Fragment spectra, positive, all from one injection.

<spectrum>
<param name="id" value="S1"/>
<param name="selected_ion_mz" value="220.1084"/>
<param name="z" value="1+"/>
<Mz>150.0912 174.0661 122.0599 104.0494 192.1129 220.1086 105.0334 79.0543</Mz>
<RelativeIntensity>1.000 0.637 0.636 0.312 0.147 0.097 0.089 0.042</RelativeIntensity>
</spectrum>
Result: Losses from the precursor: CO to 192.1129, C2H6O to 174.0661. Candidate ion formulas, none certain: C11H14N3O2+ 0.83. The first would be C11H13N3O2 as [M+H]+. If C11H14N3O2+: fragments: 192.1129 C10H14N3O+, 174.0661 C9H8N3O+, 150.0912 C9H12NO+, 122.0599 C7H8NO+, 105.0334 C7H5O+, 104.0494 C7H6N+, 79.0543 C6H7+. It comes off at 145 s.

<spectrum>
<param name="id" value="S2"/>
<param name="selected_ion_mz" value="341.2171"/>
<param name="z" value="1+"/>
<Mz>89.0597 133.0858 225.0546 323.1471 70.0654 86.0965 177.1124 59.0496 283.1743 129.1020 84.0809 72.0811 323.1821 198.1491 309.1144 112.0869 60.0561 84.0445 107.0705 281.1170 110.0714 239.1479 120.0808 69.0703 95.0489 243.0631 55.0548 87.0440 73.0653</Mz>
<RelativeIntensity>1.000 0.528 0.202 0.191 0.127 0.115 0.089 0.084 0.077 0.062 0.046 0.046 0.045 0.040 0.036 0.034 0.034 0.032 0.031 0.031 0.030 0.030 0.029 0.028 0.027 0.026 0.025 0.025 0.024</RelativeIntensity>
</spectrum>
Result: By mass alone: 133.0858 C6H13O3+, 129.1020 C6H13N2O+, 89.0597 C4H9O2+, 86.0965 C5H12N+, 70.0654 C4H8N+, 59.0496 C3H7O+. Commonly read as 133.0858 (polyethylene glycol unit), 89.0597 (polyethylene glycol unit), though other structures fit. It comes off at 154 s.

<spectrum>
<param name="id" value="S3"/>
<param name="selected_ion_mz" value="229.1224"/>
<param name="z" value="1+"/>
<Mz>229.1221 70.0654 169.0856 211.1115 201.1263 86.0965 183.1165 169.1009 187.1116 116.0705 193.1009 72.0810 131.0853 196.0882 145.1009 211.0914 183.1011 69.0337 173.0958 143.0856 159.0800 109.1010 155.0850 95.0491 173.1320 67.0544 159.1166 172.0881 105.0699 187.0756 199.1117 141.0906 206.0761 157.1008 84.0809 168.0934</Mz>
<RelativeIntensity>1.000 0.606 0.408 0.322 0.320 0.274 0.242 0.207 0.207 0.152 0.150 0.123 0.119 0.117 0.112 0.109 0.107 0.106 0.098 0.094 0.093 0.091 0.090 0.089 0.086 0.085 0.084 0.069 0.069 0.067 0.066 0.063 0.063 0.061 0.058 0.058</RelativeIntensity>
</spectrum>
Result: Losses from the precursor: H2O to 211.1115, CO to 201.1263, CH2O2 to 183.1165, C2H4O2 to 169.1009. By mass alone: 173.1320 C13H17+, 169.1009 C13H13+, 159.1166 C12H15+, 157.1008 C12H13+, 155.0850 C12H11+, 145.1009 C11H13+, 143.0856 C11H11+, 131.0853 C10H11+, 109.1010 C8H13+, 105.0699 C8H9+, 95.0491 C6H7O+, 86.0965 C5H12N+, 84.0809 C5H10N+, 72.0810 C4H10N+, 70.0654 C4H8N+, 69.0337 C4H5O+, 67.0544 C5H7+. Commonly read as 86.0965 (leucine or isoleucine immonium), 70.0654 (proline immonium), though other structures fit. It comes off at 156 s.

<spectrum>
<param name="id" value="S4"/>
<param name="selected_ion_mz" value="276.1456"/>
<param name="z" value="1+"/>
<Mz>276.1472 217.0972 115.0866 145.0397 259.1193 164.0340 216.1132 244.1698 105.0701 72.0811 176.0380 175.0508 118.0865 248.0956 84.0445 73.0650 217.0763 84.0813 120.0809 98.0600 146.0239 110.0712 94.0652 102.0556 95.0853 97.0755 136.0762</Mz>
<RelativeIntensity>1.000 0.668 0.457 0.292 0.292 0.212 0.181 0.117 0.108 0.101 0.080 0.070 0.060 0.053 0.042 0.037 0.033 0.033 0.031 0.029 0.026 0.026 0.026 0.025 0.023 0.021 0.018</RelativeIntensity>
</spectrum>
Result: Losses from the precursor: NH3 to 259.1193. Candidate ion formulas, none certain: C13H18N5O2+ 0.87. The first would be C13H17N5O2 as [M+H]+. If C13H18N5O2+: assigned ions: 259.1193 C13H15N4O2+, 217.0972 C12H13N2O2+, 216.1132 C12H14N3O+, 175.0508 C9H7N2O2+, 145.0397 C8H5N2O+, 120.0809 C8H10N+, 118.0865 C5H12NO2+, 115.0866 C5H11N2O+, 105.0701 C8H9+, 98.0600 C5H8NO+, 84.0813 C5H10N+, 84.0445 C4H6NO+, 73.0650 C4H9O+, 72.0811 C4H10N+. It comes off at 157 s.

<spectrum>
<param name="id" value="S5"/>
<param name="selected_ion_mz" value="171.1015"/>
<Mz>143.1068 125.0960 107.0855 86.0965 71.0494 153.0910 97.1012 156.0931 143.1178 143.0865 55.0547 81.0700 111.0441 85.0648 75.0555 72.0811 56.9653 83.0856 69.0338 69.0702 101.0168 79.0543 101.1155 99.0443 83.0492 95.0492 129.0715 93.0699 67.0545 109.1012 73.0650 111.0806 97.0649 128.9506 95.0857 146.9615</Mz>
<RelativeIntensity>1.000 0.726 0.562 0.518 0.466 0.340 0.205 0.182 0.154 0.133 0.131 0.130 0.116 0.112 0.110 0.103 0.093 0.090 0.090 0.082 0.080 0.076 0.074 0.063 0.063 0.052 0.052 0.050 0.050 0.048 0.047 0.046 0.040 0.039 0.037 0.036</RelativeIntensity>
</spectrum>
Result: Losses from the precursor: H2O to 153.0910, CO to 143.1068, CH2O2 to 125.0960, CH2O2 + H2O to 107.0855. By mass alone: 153.0910 C9H13O2+, 143.1068 C8H15O2+, 125.0960 C8H13O+, 111.0441 C6H7O2+, 107.0855 C8H11+, 99.0443 C5H7O2+, 97.1012 C7H13+, 95.0492 C6H7O+, 93.0699 C7H9+, 85.0648 C5H9O+, 83.0856 C6H11+, 83.0492 C5H7O+, 81.0700 C6H9+, 79.0543 C6H7+, 71.0494 C4H7O+, 69.0702 C5H9+, 69.0338 C4H5O+, 55.0547 C4H7+. It comes off at 162 s.

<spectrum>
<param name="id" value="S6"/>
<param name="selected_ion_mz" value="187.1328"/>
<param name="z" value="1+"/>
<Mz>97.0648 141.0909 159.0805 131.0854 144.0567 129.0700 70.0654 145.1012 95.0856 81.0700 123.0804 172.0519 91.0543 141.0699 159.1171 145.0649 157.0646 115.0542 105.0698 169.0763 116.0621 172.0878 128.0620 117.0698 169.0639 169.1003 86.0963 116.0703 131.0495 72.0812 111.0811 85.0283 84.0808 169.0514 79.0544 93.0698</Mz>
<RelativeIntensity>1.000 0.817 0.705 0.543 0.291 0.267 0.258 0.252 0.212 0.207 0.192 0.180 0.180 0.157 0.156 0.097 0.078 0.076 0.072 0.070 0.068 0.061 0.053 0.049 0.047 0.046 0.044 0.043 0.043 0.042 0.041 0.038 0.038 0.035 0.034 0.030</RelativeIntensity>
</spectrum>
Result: Losses from the precursor: C2H6O to 141.0909. By mass alone: 141.0909 C8H13O2+, 97.0648 C6H9O+, 95.0856 C7H11+, 81.0700 C6H9+. It comes off at 168 s.

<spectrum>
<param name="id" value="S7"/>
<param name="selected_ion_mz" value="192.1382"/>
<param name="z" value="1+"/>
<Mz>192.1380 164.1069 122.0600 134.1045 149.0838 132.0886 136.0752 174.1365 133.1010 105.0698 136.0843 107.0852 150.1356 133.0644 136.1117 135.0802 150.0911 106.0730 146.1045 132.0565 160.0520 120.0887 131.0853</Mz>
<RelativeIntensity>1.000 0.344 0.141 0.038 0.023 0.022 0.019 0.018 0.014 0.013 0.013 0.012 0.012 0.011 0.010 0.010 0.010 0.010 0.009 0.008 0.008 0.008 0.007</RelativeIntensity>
<ion>"C12H18NO+ precursor" "C10H14NO+" "C7H8NO+" "" "" "" "C8H10NO+" "" "C10H13+" "" "" "" "" "" "" "" "" "" "" "" "" "" ""</ion>
</spectrum>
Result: Likely formula C12H17NO ([M+H]+, ion C12H18NO+). It comes off at 169 s.

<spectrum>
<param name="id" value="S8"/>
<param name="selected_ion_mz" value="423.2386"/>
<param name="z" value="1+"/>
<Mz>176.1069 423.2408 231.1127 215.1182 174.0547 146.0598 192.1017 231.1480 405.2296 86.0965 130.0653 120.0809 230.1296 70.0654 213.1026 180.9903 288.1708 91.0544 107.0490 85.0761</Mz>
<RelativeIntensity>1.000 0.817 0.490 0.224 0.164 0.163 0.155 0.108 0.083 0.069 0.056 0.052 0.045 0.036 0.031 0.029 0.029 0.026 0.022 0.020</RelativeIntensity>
<ion>"C11H14NO+" "C24H31N4O3+ precursor" "C13H15N2O2+" "C13H15N2O+" "C10H8NO2+" "C9H8NO+" "C11H14NO2+" "C14H19N2O+" "C24H29N4O2+" "C5H12N+" "C9H8N+" "C8H10N+" "" "" "" "" "" "" "" ""</ion>
</spectrum>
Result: Best ion formula, uncertain: C24H31N4O3+. It comes off at 186 s.

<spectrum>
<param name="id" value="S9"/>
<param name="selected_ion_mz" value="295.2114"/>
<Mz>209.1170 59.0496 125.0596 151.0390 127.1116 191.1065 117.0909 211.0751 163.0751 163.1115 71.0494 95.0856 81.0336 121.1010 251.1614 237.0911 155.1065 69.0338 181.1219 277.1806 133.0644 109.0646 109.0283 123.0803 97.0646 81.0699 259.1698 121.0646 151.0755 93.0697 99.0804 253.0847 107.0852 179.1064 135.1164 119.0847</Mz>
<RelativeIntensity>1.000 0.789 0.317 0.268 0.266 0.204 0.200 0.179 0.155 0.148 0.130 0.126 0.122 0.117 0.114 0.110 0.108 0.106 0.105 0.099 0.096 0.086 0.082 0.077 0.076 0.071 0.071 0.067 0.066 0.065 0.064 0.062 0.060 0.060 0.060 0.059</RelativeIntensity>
<ion>"" "C3H7O+" "C7H9O2+" "" "C8H15O+" "" "C6H13O2+" "" "" "C11H15O+" "C4H7O+" "C7H11+" "C5H5O+" "C9H13+" "" "" "C9H15O2+" "C4H5O+" "C11H17O2+" "" "C9H9O+" "C7H9O+" "C6H5O2+" "C8H11O+" "C6H9O+" "C6H9+" "" "C8H9O+" "C9H11O2+" "C7H9+" "C6H11O+" "" "C8H11+" "C11H15O2+" "C10H15+" "C9H11+"</ion>
</spectrum>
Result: Likely formula C14H30O6 ([M+H]+, ion C14H31O6+). It comes off at 188 s.

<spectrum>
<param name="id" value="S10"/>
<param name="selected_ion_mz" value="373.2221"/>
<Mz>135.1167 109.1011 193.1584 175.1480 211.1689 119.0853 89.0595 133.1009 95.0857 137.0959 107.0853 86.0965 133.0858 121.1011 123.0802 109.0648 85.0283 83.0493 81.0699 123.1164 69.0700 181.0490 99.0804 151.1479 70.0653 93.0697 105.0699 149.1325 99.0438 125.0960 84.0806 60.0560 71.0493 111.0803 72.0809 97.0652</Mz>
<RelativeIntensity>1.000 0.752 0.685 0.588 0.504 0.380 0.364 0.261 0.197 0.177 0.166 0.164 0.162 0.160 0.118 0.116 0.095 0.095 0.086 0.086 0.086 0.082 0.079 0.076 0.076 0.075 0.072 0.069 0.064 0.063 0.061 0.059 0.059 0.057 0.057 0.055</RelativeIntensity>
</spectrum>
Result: Losses from the precursor: C6H10O5 to 211.1689, C6H12O6 to 193.1584. By mass alone: 151.1479 C11H19+, 149.1325 C11H17+, 137.0959 C9H13O+, 135.1167 C10H15+, 133.1009 C10H13+, 133.0858 C6H13O3+, 125.0960 C8H13O+, 123.1164 C9H15+, 123.0802 C8H11O+, 121.1011 C9H13+, 119.0853 C9H11+, 111.0803 C7H11O+, 109.1011 C8H13+, 109.0648 C7H9O+, 107.0853 C8H11+, 105.0699 C8H9+, 99.0804 C6H11O+, 99.0438 C5H7O2+, 97.0652 C6H9O+, 95.0857 C7H11+, 93.0697 C7H9+, 89.0595 C4H9O2+, 86.0965 C5H12N+, 85.0283 C4H5O2+, 84.0806 C5H10N+, 83.0493 C5H7O+, 81.0699 C6H9+, 72.0809 C4H10N+, 71.0493 C4H7O+, 70.0653 C4H8N+, 69.0700 C5H9+. Commonly read as 133.0858 (polyethylene glycol unit), 89.0595 (polyethylene glycol unit), 86.0965 (leucine or isoleucine immonium), though other structures fit. It comes off at 196 s.

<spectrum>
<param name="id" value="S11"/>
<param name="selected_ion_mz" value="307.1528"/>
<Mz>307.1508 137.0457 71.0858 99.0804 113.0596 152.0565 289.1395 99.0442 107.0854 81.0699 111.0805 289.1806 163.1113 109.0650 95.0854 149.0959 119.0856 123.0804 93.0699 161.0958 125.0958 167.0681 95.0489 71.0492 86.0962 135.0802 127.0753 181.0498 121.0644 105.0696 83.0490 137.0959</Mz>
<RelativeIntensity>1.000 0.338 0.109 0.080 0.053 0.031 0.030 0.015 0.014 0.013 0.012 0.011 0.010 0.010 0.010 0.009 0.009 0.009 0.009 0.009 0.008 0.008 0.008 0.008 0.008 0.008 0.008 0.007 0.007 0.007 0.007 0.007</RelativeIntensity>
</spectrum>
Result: Best ion formula, uncertain: C15H24NaO5+. A better scan would help confirm this. It comes off at 199 s.

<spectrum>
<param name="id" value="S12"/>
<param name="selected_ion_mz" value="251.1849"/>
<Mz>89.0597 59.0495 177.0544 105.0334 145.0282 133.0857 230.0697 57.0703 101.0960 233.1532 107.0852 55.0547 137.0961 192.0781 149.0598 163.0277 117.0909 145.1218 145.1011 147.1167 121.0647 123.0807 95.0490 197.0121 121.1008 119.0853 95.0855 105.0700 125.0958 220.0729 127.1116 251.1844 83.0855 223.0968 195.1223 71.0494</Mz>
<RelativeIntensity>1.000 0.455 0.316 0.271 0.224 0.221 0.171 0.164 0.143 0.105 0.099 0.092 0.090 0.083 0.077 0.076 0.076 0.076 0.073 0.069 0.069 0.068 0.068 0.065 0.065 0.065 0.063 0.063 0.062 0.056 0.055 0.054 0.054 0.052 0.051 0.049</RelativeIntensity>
<ion>"C4H9O2+" "C3H7O+" "" "" "" "C6H13O3+" "" "C4H9+" "C6H13O+" "" "C8H11+" "C4H7+" "C9H13O+" "" "" "" "C6H13O2+" "C8H17O2+" "" "C11H15+" "C8H9O+" "C8H11O+" "C6H7O+" "" "C9H13+" "C9H11+" "C7H11+" "C8H9+" "C8H13O+" "" "C8H15O+" "C12H27O5+ precursor" "C6H11+" "" "C8H19O5+" "C4H7O+"</ion>
</spectrum>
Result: [M+H]+ of C12H26O5; a weak lead is Tetraethyleneglycol monobutyl ether, CCCCOCCOCCOCCOCCO or something close to it. A better scan would help confirm this. It comes off at 208 s.
Structure candidates for C12H26O5 [M+H]+, most likely first: Tetraethyleneglycol monobutyl ether, CCCCOCCOCCOCCOCCO 0.26; other 0.74

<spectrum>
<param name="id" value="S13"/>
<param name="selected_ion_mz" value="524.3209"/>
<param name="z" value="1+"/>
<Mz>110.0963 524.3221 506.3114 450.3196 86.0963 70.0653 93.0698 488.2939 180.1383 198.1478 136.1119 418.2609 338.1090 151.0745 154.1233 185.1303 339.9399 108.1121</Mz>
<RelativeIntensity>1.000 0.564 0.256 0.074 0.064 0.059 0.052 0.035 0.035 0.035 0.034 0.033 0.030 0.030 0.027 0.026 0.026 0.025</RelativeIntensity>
<ion>"C7H12N+" "C28H46NO8+ precursor" "C28H44NO7+" "C26H44NO5+" "C5H12N+" "C4H8N+" "C7H9+" "" "" "" "" "" "" "" "" "" "" ""</ion>
</spectrum>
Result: Likely formula C28H45NO8 ([M+H]+, ion C28H46NO8+). It comes off at 209 s.

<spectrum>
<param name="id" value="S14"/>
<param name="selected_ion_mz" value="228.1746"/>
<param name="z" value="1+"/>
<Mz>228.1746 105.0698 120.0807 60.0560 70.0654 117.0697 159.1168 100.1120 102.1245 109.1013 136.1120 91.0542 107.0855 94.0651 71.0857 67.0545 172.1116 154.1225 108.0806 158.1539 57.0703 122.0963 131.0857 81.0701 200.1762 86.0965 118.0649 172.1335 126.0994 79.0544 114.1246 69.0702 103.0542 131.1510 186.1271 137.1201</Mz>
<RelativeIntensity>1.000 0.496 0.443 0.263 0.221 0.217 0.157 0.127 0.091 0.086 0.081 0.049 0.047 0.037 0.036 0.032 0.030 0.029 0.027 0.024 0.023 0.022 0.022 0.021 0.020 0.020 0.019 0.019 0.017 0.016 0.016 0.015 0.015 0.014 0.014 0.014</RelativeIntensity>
<ion>"C16H22N+ precursor" "C8H9+" "C8H10N+" "" "C4H8N+" "C9H9+" "C12H15+" "C6H14N+" "" "C8H13+" "C9H14N+" "C7H7+" "C8H11+" "C6H8N+" "C5H11+" "C5H7+" "C12H14N+" "" "C7H10N+" "" "C4H9+" "C8H12N+" "C10H11+" "C6H9+" "" "C5H12N+" "" "" "" "" "" "" "" "" "" ""</ion>
</spectrum>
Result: Likely formula C16H21N ([M+H]+, ion C16H22N+). It comes off at 234 s.

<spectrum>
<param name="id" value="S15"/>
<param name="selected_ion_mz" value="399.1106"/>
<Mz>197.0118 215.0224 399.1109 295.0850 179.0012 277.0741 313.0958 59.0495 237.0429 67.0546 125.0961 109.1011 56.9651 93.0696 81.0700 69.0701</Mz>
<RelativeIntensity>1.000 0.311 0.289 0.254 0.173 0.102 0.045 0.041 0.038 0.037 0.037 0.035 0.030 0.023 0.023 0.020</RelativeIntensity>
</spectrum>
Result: Candidate ion formulas, none certain: C18H23O8S+ 0.35; C21H20ClN2O4+ 0.35. It comes off at 262 s.

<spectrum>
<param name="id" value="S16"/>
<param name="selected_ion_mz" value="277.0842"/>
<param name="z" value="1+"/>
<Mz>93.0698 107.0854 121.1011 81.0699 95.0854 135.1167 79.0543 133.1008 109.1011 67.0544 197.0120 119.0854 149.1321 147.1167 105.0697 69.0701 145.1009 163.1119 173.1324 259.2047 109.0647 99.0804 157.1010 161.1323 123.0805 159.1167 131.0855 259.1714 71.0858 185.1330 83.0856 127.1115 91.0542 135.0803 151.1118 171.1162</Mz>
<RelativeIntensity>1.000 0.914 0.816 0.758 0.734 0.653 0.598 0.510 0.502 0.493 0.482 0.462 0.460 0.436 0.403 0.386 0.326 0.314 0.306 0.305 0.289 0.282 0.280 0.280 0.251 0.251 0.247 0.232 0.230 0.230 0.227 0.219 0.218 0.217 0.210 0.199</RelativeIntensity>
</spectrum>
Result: By mass alone: 163.1119 C11H15O+, 157.1010 C12H13+, 151.1118 C10H15O+, 135.1167 C10H15+, 135.0803 C9H11O+, 133.1008 C10H13+, 131.0855 C10H11+, 127.1115 C8H15O+, 123.0805 C8H11O+, 121.1011 C9H13+, 119.0854 C9H11+, 109.1011 C8H13+, 109.0647 C7H9O+, 107.0854 C8H11+, 105.0697 C8H9+, 99.0804 C6H11O+, 95.0854 C7H11+, 93.0698 C7H9+, 91.0542 C7H7+, 83.0856 C6H11+, 81.0699 C6H9+, 79.0543 C6H7+, 71.0858 C5H11+, 69.0701 C5H9+, 67.0544 C5H7+. Commonly read as 91.0542 (benzyl or tropylium), though other structures fit. Candidate ion formulas, none certain: C11H18O6P+ 0.11. It comes off at 262 s.

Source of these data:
Source given for the study: environmental samples
Acquired on: Q Exactive
This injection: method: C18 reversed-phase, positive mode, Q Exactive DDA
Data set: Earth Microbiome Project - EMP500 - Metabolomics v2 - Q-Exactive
